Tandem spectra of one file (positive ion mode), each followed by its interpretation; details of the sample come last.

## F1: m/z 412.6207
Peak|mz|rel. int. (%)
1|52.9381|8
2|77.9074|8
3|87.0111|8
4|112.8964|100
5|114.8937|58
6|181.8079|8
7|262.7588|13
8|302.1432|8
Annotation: Reads as inorganic or metal-containing ion. A better scan would help confirm this. Observed at 15 s. Collision energy 35.

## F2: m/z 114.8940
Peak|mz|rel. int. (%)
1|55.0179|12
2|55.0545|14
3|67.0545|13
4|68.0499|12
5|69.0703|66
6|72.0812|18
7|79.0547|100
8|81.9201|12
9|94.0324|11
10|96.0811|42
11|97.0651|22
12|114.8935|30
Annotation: Unknown. Observed at 15 s. Collision energy 35.

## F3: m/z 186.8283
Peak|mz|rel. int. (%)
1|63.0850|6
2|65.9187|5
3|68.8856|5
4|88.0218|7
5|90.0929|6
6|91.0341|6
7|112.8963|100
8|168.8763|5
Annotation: Reads as inorganic or metal-containing ion. A better scan would help confirm this. Observed at 15 s. Collision energy 35.

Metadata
Organism or sample type: Vibrio cholerae
Acquired on: Thermo Fusion Orbitrap
Strain: N16961 background
Method: hilic pos
Material: bacterial cells
Sample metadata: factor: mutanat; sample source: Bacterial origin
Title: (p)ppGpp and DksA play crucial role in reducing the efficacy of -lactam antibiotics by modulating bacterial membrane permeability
